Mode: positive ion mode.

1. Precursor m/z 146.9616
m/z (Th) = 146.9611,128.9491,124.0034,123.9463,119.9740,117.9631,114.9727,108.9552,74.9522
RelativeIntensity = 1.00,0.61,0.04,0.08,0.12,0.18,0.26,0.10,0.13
Reads as inorganic or metal-containing ion. tR 10.5 min.

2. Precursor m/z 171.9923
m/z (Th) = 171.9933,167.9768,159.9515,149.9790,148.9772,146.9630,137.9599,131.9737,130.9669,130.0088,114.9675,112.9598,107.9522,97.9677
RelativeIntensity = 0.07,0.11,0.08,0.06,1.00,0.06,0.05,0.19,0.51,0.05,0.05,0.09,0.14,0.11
Reads as inorganic or metal-containing ion. tR 10.5 min.

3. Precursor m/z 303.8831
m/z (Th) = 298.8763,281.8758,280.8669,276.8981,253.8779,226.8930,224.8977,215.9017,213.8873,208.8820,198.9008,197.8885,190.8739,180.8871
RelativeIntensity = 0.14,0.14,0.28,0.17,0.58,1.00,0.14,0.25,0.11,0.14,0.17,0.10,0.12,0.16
Reads as inorganic or metal-containing ion. tR 10.7 min.

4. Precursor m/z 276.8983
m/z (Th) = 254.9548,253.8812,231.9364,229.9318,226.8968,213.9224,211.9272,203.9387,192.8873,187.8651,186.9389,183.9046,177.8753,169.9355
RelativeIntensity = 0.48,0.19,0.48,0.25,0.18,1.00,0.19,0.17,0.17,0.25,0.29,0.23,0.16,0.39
Reads as inorganic or metal-containing ion. A better scan would help confirm this. tR 10.7 min.

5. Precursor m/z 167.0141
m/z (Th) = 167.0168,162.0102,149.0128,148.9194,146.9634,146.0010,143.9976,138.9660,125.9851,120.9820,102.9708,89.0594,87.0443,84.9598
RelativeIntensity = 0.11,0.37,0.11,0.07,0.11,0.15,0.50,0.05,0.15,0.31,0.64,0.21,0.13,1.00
Probably not a sample metabolite as such: manganese adduct ion, MnC6H10NO+. tR 10.7 min.

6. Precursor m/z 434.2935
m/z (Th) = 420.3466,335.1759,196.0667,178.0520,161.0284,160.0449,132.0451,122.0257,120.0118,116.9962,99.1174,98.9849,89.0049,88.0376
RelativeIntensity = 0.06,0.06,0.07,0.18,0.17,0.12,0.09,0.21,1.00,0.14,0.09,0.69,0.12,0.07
Ion formula probably C22H44NO5S+. A better scan would help confirm this. tR 11.7 min.

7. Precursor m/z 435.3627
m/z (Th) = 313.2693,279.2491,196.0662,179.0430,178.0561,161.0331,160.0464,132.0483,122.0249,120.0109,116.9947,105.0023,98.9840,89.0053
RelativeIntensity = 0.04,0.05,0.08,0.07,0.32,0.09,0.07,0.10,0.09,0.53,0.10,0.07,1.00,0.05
Ion formula probably C24H52O4P+. A better scan would help confirm this. tR 11.7 min.

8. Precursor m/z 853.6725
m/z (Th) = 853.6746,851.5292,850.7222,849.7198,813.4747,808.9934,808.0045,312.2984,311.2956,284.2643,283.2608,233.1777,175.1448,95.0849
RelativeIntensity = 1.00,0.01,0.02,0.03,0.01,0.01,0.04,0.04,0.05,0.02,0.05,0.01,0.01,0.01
Composition C48H94NaO10+; not identified further. Another ion of the same compound would help confirm this. tR 11.8 min.

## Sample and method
Sample origin: Homo sapiens
Mass spectrometer: maXis
This injection: extract: 90% ethanol; method: RP C18 LC-MS/MS positive, maXis qTOF; material: feces (swab extract)
Title: AMG 500 antibiotics 09222016
